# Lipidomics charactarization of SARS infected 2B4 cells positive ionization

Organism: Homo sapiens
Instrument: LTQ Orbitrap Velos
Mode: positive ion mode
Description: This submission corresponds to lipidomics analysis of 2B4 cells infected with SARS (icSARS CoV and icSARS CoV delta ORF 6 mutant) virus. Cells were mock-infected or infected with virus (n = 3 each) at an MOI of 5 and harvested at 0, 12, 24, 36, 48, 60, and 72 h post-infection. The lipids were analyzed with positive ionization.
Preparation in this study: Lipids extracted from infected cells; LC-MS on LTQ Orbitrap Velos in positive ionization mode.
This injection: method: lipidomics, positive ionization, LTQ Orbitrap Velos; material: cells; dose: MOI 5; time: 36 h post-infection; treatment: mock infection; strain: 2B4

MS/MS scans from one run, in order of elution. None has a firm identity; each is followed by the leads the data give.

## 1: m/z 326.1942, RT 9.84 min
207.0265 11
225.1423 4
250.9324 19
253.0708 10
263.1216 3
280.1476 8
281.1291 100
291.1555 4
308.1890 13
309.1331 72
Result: Composition C17H28NO5+; not identified further. A better scan would help confirm this. Much of the strong signal is not assigned to this ion.

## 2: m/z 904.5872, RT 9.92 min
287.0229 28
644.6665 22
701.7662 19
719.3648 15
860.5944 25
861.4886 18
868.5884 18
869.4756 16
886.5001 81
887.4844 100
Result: Best ion formula, uncertain: C47H87NO13P+. Another ion of the same compound would help confirm this. Much of the strong signal is not assigned to this ion.

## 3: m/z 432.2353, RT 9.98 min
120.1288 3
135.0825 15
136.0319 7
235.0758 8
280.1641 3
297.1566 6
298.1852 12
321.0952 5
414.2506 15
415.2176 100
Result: Best ion formula, uncertain: C24H34NO6+. A better scan would help confirm this. Much of the strong signal is not assigned to this ion.

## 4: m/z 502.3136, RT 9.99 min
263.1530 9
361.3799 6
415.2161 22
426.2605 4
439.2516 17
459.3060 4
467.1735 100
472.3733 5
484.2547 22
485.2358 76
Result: Composition C29H44NO6+; not identified further. A better scan would help confirm this. Much of the strong signal is not assigned to this ion.

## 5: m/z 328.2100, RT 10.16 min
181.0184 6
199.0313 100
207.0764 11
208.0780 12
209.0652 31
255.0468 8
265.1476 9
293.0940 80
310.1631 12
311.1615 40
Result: Best ion formula, uncertain: C17H30NO5+. A better scan would help confirm this. Much of the strong signal is not assigned to this ion.

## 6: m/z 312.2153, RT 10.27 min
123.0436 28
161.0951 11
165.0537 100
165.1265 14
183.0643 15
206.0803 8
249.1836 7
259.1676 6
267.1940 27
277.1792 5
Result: Fragment formulas: 267.1940 C16H27O3+, 183.0643 C9H11O4+, 165.0537 C9H9O3+, 123.0436 C7H7O2+. Ion C17H30NO4+, likely [M+NH4]+ of C17H26O4; structure open.

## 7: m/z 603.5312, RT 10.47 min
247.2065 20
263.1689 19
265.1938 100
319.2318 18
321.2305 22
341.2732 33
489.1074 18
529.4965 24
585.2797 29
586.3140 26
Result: Best ion formula, uncertain: C39H71O4+.

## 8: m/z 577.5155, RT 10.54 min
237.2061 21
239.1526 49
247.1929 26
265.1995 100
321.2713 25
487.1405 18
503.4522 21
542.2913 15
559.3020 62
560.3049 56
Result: Composition C37H69O4+; not identified further. A better scan would help confirm this.

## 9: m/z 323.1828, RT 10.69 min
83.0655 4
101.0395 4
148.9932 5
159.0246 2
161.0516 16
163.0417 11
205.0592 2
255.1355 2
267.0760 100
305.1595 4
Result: Best ion formula, uncertain: C18H27O5+. A better scan would help confirm this. Much of the strong signal is not assigned to this ion.

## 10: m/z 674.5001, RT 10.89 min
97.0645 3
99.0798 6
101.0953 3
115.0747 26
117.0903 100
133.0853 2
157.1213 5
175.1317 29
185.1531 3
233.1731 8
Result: [M+NH4]+ of C33H68O12, probably PPG (11), CC(O)COC(C)COC(C)COC(C)COC(C)COC(C)COC(C)COC(C)COC(C)COC(C)COC(C)CO. Likely class: Organooxygen compounds.
Possible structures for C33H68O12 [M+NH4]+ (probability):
PPG (11), CC(O)COC(C)COC(C)COC(C)COC(C)COC(C)COC(C)COC(C)COC(C)COC(C)COC(C)CO: 71%
not listed: 29%

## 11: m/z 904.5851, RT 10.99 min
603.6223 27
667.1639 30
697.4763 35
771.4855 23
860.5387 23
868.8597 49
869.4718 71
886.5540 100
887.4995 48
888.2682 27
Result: Best ion formula, uncertain: C47H87NO13P+.

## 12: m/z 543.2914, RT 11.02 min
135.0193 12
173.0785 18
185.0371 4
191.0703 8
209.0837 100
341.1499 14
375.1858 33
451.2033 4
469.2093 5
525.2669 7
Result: Best ion formula, uncertain: C31H43O8+. A better scan would help confirm this. Much of the strong signal is not assigned to this ion.

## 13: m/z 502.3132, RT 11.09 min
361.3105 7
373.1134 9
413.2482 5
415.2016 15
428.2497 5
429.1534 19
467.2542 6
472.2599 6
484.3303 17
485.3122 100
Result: Candidate ion formulas, none certain: C29H44NO6+ 0.09.

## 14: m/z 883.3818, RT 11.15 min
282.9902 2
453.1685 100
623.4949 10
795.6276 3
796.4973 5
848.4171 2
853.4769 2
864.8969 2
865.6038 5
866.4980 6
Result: Best ion formula, uncertain: C48H49F2N10O5+. A better scan would help confirm this.
Possible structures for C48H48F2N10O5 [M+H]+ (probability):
Orforglipron, Cc1cc(-n2nc3c(c2-n2ccn(-c4ccc5c(cnn5C)c4F)c2=O)C(C)N(C(=O)c2cc4cc(C5CCOC(C)(C)C5)ccc4n2C2(c4noc(=O)[nH]4)CC2C)CC3)cc(C)c1F: 14%
not listed: 86%

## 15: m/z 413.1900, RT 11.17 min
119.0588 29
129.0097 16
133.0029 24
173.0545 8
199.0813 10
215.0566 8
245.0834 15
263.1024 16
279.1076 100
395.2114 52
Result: Best ion formula, uncertain: C22H30NaO6+. A better scan would help confirm this. Much of the strong signal is not assigned to this ion.

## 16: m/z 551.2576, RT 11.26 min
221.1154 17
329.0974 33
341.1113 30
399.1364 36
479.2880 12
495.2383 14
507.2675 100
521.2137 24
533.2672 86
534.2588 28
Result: Fragments: 507.2675 C29H40NaO6+, 329.0974 C16H18NaO6+. Best ion formula, uncertain: C30H40NaO8+.

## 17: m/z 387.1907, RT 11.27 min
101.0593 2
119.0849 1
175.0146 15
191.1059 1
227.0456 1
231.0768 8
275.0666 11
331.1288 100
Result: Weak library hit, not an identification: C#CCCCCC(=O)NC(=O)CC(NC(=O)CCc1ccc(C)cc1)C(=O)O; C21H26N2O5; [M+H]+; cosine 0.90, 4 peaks. Candidate ion formulas, none certain: C19H32O6P+ 0.38. Losses from the precursor: C4H8 to 331.1288.

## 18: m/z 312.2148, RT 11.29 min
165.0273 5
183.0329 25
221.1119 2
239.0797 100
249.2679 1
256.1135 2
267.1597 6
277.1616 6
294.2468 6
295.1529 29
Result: Composition C17H30NO4+; not identified further. A better scan would help confirm this. Much of the strong signal is not assigned to this ion.

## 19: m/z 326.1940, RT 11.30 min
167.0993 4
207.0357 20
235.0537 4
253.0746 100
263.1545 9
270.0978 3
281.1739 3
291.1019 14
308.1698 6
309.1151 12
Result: Composition C17H28NO5+; not identified further. A better scan would help confirm this. Much of the strong signal is not assigned to this ion.

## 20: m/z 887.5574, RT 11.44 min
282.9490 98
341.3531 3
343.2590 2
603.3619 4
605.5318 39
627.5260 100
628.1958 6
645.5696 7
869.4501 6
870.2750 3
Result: Main product ions: 605.5318 C35H73O7+, 282.9490 C6H4O11P+. Ion C47H84O13P+, likely [M+H]+ of C47H83O13P; structure open. Likely class: Glycerophospholipids.

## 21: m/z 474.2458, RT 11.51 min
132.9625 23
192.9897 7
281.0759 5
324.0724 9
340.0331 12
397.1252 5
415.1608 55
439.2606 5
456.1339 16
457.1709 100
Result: Best ion formula, uncertain: C26H36NO7+. A better scan would help confirm this. Much of the strong signal is not assigned to this ion.

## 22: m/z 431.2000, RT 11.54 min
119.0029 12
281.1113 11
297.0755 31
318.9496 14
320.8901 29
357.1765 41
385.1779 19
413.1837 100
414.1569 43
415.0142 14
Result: Best ion formula, uncertain: C22H32NaO7+. A better scan would help confirm this. Much of the strong signal is not assigned to this ion.

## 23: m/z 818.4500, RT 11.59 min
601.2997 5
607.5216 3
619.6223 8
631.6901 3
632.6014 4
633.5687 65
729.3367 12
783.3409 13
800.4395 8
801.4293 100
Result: Best ion formula, uncertain: C40H68NO16+. A better scan would help confirm this.

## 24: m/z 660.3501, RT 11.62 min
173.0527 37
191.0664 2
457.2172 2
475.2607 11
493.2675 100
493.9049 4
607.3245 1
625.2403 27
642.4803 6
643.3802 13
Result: Composition C39H50NO8+; not identified further. Likely class: Benzene and substituted derivatives. A better scan would help confirm this.

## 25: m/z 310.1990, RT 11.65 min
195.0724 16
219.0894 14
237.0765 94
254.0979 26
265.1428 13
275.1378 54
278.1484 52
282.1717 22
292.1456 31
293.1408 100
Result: Best ion formula, uncertain: C17H28NO4+. A better scan would help confirm this. Much of the strong signal is not assigned to this ion.

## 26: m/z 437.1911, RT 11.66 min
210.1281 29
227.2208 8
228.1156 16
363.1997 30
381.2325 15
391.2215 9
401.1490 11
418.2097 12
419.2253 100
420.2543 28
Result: Best ion formula, uncertain: C24H30NaO6+. A better scan would help confirm this.

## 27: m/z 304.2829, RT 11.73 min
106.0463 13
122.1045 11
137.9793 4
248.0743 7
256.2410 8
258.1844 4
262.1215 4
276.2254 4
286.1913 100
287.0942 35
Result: Best ion formula, uncertain: C17H38NO3+. A better scan would help confirm this. Much of the strong signal is not assigned to this ion.

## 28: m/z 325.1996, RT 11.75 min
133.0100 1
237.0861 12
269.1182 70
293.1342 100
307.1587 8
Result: Best ion formula, uncertain: C18H29O5+. A better scan would help confirm this. Much of the strong signal is not assigned to this ion.

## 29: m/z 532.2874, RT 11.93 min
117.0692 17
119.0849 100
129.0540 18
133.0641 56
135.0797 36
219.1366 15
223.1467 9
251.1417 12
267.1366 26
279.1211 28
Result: Candidate ion formulas, none certain: C29H42NO8+ 0.55. Assuming C29H42NO8+: fragment formulas: 133.0641 C9H9O+, 119.0849 C9H11+.

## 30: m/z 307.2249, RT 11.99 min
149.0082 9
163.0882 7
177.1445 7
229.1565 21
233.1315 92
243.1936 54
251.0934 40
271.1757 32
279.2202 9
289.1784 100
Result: Composition C19H31O3+; not identified further. A better scan would help confirm this. Much of the strong signal is not assigned to this ion.

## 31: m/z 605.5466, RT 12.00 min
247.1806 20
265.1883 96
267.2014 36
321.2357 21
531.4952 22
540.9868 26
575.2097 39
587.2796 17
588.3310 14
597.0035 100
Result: Best ion formula, uncertain: C39H73O4+. A better scan would help confirm this. Much of the strong signal is not assigned to this ion.

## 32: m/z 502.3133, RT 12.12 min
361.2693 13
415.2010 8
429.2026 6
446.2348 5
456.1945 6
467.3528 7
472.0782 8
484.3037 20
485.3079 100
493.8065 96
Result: Best ion formula, uncertain: C29H44NO6+. A better scan would help confirm this.

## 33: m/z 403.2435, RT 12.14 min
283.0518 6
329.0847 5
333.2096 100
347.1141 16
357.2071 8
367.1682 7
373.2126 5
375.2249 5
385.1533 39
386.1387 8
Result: Best ion formula, uncertain: C22H36NaO5+. Another ion of the same compound would help confirm this. Much of the strong signal is not assigned to this ion.

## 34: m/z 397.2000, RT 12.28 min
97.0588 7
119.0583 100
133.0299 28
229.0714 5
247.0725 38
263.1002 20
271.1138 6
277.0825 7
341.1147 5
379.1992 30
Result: Best ion formula, uncertain: C22H26FN4O2+. A better scan would help confirm this. Much of the strong signal is not assigned to this ion.
